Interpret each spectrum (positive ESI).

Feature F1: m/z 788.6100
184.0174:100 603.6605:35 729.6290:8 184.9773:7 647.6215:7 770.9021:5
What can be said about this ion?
Best ion formula, uncertain: C44H87NO8P+. RT 5168 s.

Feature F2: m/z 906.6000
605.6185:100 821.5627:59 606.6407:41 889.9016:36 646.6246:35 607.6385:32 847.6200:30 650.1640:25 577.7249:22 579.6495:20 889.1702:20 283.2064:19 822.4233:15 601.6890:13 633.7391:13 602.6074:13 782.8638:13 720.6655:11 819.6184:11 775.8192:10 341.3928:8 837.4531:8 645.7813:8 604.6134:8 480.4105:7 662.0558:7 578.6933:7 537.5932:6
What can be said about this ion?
Best ion formula, uncertain: C47H89NO13P+. Another ion of the same compound would help confirm this. RT 5171 s.

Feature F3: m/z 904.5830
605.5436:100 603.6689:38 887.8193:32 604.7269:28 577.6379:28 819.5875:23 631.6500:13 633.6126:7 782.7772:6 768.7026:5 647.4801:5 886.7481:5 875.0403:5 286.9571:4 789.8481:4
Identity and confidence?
A weak lead: PI 38:4, C47H83O13P, [M+NH4]+. RT 5176 s.

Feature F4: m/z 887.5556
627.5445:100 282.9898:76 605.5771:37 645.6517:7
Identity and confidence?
Best ion formula, uncertain: C47H84O13P+. A better scan would help confirm this. RT 5177 s.

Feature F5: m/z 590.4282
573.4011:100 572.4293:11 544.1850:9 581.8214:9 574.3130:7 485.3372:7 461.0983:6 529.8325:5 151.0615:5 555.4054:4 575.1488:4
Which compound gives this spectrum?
Precursor loses NH3 to 573.4011. Formula candidates: C37H56N3O3+ (35% of fragment height). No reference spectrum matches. RT 5181 s.

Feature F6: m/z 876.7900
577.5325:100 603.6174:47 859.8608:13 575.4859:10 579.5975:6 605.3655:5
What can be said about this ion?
Best ion formula, uncertain: C55H106NO6+. A better scan would help confirm this. RT 5182 s.

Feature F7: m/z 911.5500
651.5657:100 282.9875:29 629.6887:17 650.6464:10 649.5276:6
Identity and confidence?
A weak lead: PI 40:7, C49H81O13P, [M+H]+. What was isolated is the M+2 isotope of that ion. RT 5184 s.

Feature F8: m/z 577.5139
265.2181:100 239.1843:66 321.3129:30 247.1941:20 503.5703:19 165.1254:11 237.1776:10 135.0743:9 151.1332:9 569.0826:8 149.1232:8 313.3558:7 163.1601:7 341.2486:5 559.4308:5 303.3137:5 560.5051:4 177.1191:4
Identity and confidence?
Best ion formula, uncertain: C37H69O4+. RT 5187 s.

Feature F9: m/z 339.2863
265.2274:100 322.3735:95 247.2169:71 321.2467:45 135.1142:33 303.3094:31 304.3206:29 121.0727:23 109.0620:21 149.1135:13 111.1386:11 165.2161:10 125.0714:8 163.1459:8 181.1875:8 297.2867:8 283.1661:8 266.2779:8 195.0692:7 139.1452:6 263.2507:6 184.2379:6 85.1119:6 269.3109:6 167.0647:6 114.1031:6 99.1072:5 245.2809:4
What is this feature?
Composition C21H39O3+; not identified further. A better scan would help confirm this. Some main peaks are unassigned, so the spectrum may be mixed. RT 5192 s.

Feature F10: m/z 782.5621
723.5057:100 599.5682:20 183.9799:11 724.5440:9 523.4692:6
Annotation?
Best ion formula, uncertain: C42H82NNaO8P+. A better scan would help confirm this. Some main peaks are unassigned, so the spectrum may be mixed. RT 5216 s.

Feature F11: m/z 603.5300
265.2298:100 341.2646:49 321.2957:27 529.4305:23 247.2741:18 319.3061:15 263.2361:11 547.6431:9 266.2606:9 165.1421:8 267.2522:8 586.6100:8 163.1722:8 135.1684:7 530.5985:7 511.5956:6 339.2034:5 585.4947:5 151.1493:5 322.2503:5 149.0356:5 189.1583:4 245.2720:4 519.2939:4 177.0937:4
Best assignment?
Best ion formula, uncertain: C39H71O4+. RT 5221 s.

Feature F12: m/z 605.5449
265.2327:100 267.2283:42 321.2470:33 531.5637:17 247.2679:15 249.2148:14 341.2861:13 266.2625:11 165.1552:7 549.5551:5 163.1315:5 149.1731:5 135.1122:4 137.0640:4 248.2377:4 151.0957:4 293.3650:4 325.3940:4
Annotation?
Best ion formula, uncertain: C39H73O4+. RT 5230 s.

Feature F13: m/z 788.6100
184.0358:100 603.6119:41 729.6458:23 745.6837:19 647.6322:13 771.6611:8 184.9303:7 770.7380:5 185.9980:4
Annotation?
Likely the lipid PC 36:1 (C44H86NO8P, [M+H]+). RT 5234 s.
Fragment ions: 184.0358: C4H11NO5P+

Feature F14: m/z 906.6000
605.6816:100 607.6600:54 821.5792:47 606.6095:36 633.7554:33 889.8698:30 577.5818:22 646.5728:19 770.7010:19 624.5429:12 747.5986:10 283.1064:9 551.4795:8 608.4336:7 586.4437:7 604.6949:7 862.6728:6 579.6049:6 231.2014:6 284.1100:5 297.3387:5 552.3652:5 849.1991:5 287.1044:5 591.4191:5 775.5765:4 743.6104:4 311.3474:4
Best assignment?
Best ion formula, uncertain: C47H89NO13P+. Another ion of the same compound would help confirm this. RT 5237 s.

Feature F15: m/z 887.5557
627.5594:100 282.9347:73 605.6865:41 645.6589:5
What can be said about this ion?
Best ion formula, uncertain: C47H84O13P+. A better scan would help confirm this. RT 5241 s.

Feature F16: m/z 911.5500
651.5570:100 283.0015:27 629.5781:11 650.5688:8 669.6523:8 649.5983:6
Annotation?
A weak lead: PI 38:3, C47H85O13P, [M+Na]+. A better scan would help confirm this. RT 5246 s.
Fragment ions: 629.5781: C40H78NaO3+

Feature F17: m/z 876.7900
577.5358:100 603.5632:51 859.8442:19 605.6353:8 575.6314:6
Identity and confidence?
Best ion formula, uncertain: C55H106NO6+. A better scan would help confirm this. RT 5248 s.

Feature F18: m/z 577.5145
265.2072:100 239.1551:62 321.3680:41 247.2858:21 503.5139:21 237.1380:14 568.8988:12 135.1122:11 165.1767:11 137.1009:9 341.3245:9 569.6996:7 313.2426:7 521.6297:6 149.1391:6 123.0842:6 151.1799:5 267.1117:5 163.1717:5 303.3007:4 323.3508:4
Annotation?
Composition C37H69O4+; not identified further. A better scan would help confirm this. RT 5252 s.

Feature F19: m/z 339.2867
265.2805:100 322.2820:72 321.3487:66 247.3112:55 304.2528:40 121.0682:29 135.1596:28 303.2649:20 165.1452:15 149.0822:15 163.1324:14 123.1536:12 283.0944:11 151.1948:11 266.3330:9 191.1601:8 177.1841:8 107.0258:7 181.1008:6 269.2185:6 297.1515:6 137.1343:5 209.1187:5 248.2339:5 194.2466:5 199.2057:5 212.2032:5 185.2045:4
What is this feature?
Composition C21H39O3+; not identified further. A better scan would help confirm this. Some main peaks are unassigned, so the spectrum may be mixed. RT 5257 s.

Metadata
Source: Homo sapiens
Acquired on: LTQ Orbitrap Velos
Preparation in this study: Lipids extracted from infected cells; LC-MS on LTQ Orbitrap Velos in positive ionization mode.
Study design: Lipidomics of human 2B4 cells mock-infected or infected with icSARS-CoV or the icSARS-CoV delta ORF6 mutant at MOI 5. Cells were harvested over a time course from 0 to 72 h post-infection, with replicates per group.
Run details: strain: 2B4; material: cells; method: lipidomics, positive ionization, LTQ Orbitrap Velos; treatment: icSARS-CoV infection; dose: MOI 5; time: 24 h post-infection
Title: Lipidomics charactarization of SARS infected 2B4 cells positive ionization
